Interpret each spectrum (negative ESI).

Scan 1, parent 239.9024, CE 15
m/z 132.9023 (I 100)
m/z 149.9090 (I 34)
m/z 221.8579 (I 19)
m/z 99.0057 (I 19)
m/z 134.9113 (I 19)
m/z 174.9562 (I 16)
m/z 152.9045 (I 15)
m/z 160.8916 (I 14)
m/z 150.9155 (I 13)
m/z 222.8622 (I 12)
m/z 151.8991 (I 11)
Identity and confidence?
Likely inorganic or metal-containing ion. A better scan would help confirm this. Estimated probability 0.78. It comes off at 28 s.

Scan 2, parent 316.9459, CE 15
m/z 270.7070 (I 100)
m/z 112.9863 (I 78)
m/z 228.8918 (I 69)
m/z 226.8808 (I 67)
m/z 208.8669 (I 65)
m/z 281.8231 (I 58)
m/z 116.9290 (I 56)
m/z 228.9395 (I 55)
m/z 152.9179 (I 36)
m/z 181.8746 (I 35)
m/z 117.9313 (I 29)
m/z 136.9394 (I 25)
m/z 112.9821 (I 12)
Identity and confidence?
Likely inorganic or metal-containing ion. A better scan would help confirm this. Estimated probability 0.78. It comes off at 29 s.

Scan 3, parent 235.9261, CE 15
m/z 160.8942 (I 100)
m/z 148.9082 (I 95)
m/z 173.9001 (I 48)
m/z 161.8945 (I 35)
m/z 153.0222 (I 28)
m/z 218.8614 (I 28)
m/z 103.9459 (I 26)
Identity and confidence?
Likely inorganic or metal-containing ion. A better scan would help confirm this. Estimated probability 0.78. It comes off at 33 s.

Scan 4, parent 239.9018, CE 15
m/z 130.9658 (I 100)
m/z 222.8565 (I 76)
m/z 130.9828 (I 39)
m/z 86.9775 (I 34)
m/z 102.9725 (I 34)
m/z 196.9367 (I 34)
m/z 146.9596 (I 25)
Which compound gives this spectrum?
Likely inorganic or metal-containing ion. A better scan would help confirm this. Estimated probability 0.78. It comes off at 36 s.

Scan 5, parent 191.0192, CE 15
m/z 111.0084 (I 100) [C5H3O3- loss of CH4O4]
m/z 117.0199 (I 27) [C4H5O4- loss of C2H2O3]
m/z 85.0297 (I 25) [C4H5O2- loss of C2H2O5]
m/z 154.9989 (I 23)
m/z 73.0293 (I 13) [C3H5O2- loss of C3H2O5]
m/z 173.0091 (I 11) [C6H5O6- loss of H2O]
m/z 83.0125 (I 9) [C4H3O2- loss of C2H4O5]
m/z 129.0198 (I 9) [C5H5O4- loss of CH2O3]
m/z 101.0256 (I 8) [C4H5O3- loss of C2H2O4]
m/z 191.0175 (I 5)
m/z 112.0124 (I 5)
m/z 99.0095 (I 4)
m/z 67.0191 (I 3)
m/z 84.0171 (I 3)
m/z 86.0316 (I 2)
m/z 174.0123 (I 2)
Identity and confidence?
Tentatively Citric acid, O=C(O)CC(O)(CC(=O)O)C(=O)O (C6H8O7, [M-H]-). A better scan would help confirm this. Estimated probability 0.53. It comes off at 48 s.
Ranked candidates for C6H8O7 [M-H]-: Citric acid, O=C(O)CC(O)(CC(=O)O)C(=O)O: 0.53; 2-(dioxiran-3-ylmethyl)-2-hydroxybutanedioic acid, O=C(O)CC(O)(CC1OO1)C(=O)O: 0.04; something else: 0.43

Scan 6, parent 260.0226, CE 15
m/z 163.0403 (I 100) [C9H7O3- loss of H3NO3S]
m/z 124.0085 (I 93) [C2H6NO3S- loss of C7H4O3]
m/z 119.0506 (I 89) [C8H7O- loss of CH3NO5S]
m/z 180.0662 (I 54) [C9H10NO3- loss of SO3]
m/z 135.0478 (I 36)
m/z 79.9562 (I 30)
m/z 215.0066 (I 26)
m/z 150.0335 (I 26)
m/z 181.0719 (I 23)
m/z 107.0504 (I 21) [C7H7O- loss of C2H3NO5S]
m/z 136.9416 (I 20)
m/z 124.0160 (I 15)
m/z 118.9398 (I 14)
m/z 135.0390 (I 12)
m/z 126.9873 (I 12) [C5H3O2S- loss of C4H7NO4]
m/z 132.1257 (I 12)
m/z 70.9510 (I 12)
m/z 136.0417 (I 12) [C7H6NO2- loss of C2H4O4S]
m/z 164.0384 (I 12)
m/z 180.8562 (I 11)
m/z 93.0338 (I 11) [C6H5O- loss of C3H5NO5S]
m/z 116.0701 (I 11)
Identity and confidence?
Tentative composition C9H10NO6S-. Estimated probability 0.63. It comes off at 56 s.
Ranked candidates for C9H11NO6S [M-H]-: tyrosine O-sulfate, NC(Cc1ccc(OS(=O)(=O)O)cc1)C(=O)O: 0.20; 2-amino-3-(2-sulfooxyphenyl)propanoic acid, NC(Cc1ccccc1OS(=O)(=O)O)C(=O)O: 0.09; sulfo 2-amino-3-phenylpropaneperoxoate, NC(Cc1ccccc1)C(=O)OOS(=O)(=O)O: 0.04; something else: 0.67

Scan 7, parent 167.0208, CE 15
m/z 124.0160 (I 100) [C4H2N3O2- loss of HNCO]
m/z 167.0211 (I 72) [C5H3N4O3- precursor]
m/z 69.0103 (I 20) [C2HN2O- loss of C3H2N2O2]
m/z 97.0027 (I 18)
m/z 125.0217 (I 15)
m/z 108.0205 (I 14) [C4H2N3O- loss of CHNO2]
m/z 123.1248 (I 14)
m/z 104.9295 (I 9)
Identity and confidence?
Tentatively Uric acid, O=c1[nH]c(=O)c2[nH]c(O)nc2[nH]1 (C5H4N4O3, [M-H]-). Estimated probability 0.65. It comes off at 60 s.
Ranked candidates for C5H4N4O3 [M-H]-: Uric acid, O=c1[nH]c(=O)c2[nH]c(O)nc2[nH]1: 0.65; 5-hydroxy-1,7-dihydropyrazolo[5,4-d]pyrimidine-4,6-dione, O=c1[nH]c2[nH]ncc2c(=O)n1O: 0.06; 7-hydroxy-3H-purine-2,6-dione, O=c1[nH]c(=O)c2c(ncn2O)[nH]1: 0.04; something else: 0.25

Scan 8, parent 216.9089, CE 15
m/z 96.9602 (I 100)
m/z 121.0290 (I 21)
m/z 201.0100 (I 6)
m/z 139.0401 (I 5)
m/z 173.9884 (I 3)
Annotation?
Likely inorganic or metal-containing ion. A better scan would help confirm this. Estimated probability 0.78. It comes off at 62 s.

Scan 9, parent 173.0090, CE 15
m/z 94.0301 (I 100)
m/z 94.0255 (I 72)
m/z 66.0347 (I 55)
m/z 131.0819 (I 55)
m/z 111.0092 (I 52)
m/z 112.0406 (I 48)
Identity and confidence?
Likely formula C6H6O6 ([M-H]-, ion C6H5O6-). Much of the strong signal is not assigned to this ion. It comes off at 64 s.

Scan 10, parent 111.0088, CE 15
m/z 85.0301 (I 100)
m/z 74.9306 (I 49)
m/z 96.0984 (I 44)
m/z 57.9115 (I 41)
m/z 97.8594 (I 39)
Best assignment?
Composition C5H3O3-; not identified further. Much of the strong signal is not assigned to this ion. It comes off at 67 s.

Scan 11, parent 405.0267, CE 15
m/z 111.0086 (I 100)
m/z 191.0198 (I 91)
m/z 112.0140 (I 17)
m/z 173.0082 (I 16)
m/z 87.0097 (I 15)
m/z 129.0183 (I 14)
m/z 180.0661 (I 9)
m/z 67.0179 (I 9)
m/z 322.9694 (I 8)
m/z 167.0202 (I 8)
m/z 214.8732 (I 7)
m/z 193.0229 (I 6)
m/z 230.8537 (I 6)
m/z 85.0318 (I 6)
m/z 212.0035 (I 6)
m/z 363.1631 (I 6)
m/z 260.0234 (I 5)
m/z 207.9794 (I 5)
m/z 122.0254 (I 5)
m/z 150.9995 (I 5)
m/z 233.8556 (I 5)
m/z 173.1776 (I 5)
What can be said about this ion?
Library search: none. Formula: undetermined. It comes off at 69 s.

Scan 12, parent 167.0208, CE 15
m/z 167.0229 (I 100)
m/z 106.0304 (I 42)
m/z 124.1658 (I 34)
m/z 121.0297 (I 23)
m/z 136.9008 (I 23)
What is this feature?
Tentative composition C5H3N4O3-. It comes off at 69 s.

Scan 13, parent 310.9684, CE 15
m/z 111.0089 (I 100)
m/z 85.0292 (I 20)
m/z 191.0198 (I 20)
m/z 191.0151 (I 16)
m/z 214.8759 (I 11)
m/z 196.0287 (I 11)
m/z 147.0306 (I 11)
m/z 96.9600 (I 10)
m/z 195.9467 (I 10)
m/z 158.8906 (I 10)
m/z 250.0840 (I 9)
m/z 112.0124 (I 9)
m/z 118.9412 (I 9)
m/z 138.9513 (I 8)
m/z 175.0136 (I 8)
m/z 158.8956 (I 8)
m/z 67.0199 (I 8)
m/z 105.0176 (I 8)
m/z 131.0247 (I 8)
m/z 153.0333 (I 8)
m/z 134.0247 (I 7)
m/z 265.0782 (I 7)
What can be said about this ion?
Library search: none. Formula: undetermined. It comes off at 70 s.

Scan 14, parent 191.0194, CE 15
m/z 111.0088 (I 100) [C5H3O3- loss of CH4O4]
m/z 87.0101 (I 51) [C3H3O3- loss of C3H4O4]
m/z 184.1565 (I 12)
m/z 78.9598 (I 11)
m/z 137.9411 (I 10)
m/z 104.0699 (I 10)
m/z 191.0164 (I 8)
m/z 85.0296 (I 8) [C4H5O2- loss of C2H2O5]
m/z 113.0228 (I 6)
m/z 112.9867 (I 6)
m/z 112.0099 (I 6)
m/z 129.0181 (I 5) [C5H5O4- loss of CH2O3]
m/z 177.1140 (I 5)
m/z 110.0317 (I 5)
m/z 178.9139 (I 4)
m/z 155.0068 (I 4)
m/z 95.9195 (I 4)
m/z 165.8952 (I 4)
m/z 168.1044 (I 3)
m/z 184.9272 (I 3)
m/z 112.0155 (I 3)
Identity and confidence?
Tentatively Citric acid, O=C(O)CC(O)(CC(=O)O)C(=O)O or a related isomer (C6H8O7, [M-H]-). Estimated probability 0.65. It comes off at 72 s.
Ranked candidates for C6H8O7 [M-H]-: Citric acid, O=C(O)CC(O)(CC(=O)O)C(=O)O: 0.43; 2-(dioxiran-3-ylmethyl)-2-hydroxybutanedioic acid, O=C(O)CC(O)(CC1OO1)C(=O)O: 0.04; something else: 0.53

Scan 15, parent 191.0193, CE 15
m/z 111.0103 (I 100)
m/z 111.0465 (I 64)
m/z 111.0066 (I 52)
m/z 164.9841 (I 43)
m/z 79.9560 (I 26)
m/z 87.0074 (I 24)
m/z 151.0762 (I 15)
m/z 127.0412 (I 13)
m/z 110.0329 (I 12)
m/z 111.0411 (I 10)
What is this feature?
Composition C6H7O7-; not identified further. A better scan would help confirm this. Much of the strong signal is not assigned to this ion. It comes off at 80 s.

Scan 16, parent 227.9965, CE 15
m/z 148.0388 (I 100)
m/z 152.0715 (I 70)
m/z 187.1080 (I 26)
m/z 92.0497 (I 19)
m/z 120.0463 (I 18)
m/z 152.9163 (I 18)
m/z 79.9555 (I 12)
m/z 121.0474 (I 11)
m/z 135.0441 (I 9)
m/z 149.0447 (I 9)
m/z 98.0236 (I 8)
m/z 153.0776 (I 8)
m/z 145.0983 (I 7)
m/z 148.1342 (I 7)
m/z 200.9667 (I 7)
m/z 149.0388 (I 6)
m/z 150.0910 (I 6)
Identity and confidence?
Composition C8H6NO5S-; not identified further. A better scan would help confirm this. Much of the strong signal is not assigned to this ion. It comes off at 82 s.

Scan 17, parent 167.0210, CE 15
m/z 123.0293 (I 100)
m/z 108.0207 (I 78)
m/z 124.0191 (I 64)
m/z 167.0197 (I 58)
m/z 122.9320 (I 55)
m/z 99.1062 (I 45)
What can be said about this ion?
Likely formula C5H4N4O3 ([M-H]-, ion C5H3N4O3-). It comes off at 84 s.

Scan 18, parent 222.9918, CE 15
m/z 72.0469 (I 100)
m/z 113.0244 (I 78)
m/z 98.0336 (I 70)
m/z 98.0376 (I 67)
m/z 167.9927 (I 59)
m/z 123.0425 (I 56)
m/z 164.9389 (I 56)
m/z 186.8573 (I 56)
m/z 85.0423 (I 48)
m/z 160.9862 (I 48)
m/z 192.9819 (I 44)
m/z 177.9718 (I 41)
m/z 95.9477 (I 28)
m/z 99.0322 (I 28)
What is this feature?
Tentative composition C6H7O7S-. A better scan would help confirm this. Much of the strong signal is not assigned to this ion. It comes off at 85 s.

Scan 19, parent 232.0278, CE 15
m/z 152.0715 (I 100) [C8H10NO2- loss of SO3]
m/z 153.0190 (I 29) [C7H5O4- loss of CH5NOS]
m/z 123.0448 (I 16) [C7H7O2- loss of CH3NO3S]
m/z 85.0304 (I 13) [C4H5O2- loss of C4H5NO3S]
m/z 153.0749 (I 12)
m/z 107.0383 (I 10)
m/z 169.9305 (I 9)
m/z 95.0138 (I 8) [C5H3O2- loss of C3H7NO3S]
m/z 188.9641 (I 8)
m/z 96.9716 (I 7)
m/z 88.0395 (I 6) [C3H6NO2- loss of C5H4O3S]
m/z 100.9336 (I 6)
m/z 114.0933 (I 6)
m/z 115.0410 (I 6) [C5H7O3- loss of C3H3NO2S]
m/z 151.0611 (I 6)
m/z 142.0876 (I 5)
m/z 96.9595 (I 4) [HO4S- loss of C8H9NO]
m/z 143.0265 (I 4)
m/z 154.0800 (I 4)
m/z 154.1904 (I 4)
m/z 154.9671 (I 4)
m/z 122.0398 (I 4)
Identity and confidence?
Likely formula C8H11NO5S ([M-H]-, ion C8H10NO5S-). Estimated probability 0.84. It comes off at 86 s.
Ranked candidates for C8H11NO5S [M-H]-: dopamine 4-O-sulfate, NCCc1ccc(OS(=O)(=O)O)c(O)c1: 0.17; [3-(2-amino-1-hydroxyethyl)phenyl] hydrogen sulfate, NCC(O)c1cccc(OS(=O)(=O)O)c1: 0.12; dopamine 3-O-sulfate, NCCc1ccc(O)c(OS(=O)(=O)O)c1: 0.11; something else: 0.60

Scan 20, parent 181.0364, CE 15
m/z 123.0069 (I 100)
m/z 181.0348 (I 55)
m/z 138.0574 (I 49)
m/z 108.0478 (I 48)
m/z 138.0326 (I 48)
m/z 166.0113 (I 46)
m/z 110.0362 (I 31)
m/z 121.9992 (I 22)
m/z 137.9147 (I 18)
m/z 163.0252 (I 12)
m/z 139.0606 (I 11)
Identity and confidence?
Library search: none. Formula: undetermined. Losses from the precursor: H2O to 163.0252. It comes off at 89 s.

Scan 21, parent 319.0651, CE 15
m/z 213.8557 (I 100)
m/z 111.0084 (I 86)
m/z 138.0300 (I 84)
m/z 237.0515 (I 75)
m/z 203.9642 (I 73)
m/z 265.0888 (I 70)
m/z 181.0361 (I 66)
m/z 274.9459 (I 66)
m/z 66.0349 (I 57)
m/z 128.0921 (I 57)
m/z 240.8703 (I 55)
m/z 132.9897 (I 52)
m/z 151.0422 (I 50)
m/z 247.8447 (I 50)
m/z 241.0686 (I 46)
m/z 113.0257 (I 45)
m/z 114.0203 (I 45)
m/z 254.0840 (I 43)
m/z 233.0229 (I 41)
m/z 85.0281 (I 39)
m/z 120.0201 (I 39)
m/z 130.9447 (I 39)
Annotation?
Tentative composition C12H15O10-. A better scan would help confirm this. Much of the strong signal is not assigned to this ion. It comes off at 107 s.

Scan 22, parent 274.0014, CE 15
m/z 150.0555 (I 100) [C8H8NO2- loss of CO5S]
m/z 194.0438 (I 45)
m/z 122.0387 (I 16)
m/z 183.0655 (I 15)
m/z 147.0525 (I 13)
m/z 93.0346 (I 13) [C6H5O- loss of C3H3NO6S]
m/z 96.9613 (I 13) [HO4S- loss of C9H7NO3]
m/z 197.0809 (I 12)
m/z 125.0471 (I 12)
m/z 103.0597 (I 12)
m/z 135.0464 (I 12) [C8H7O2- loss of CHNO5S]
m/z 190.0449 (I 11)
m/z 250.3079 (I 10)
m/z 274.0011 (I 9) [C9H8NO7S- precursor]
m/z 150.0919 (I 9)
m/z 94.0382 (I 8)
m/z 173.0599 (I 7)
m/z 85.0307 (I 7) [C4H5O2- loss of C5H3NO5S]
m/z 106.0294 (I 6) [C6H4NO- loss of C3H4O6S]
m/z 128.0374 (I 6)
m/z 150.1846 (I 6)
m/z 107.0379 (I 6)
Which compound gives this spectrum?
Tentative composition C9H8NO7S-. Estimated probability 0.87. It comes off at 112 s.

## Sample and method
MS platform: Waters SYNAPT G2-S
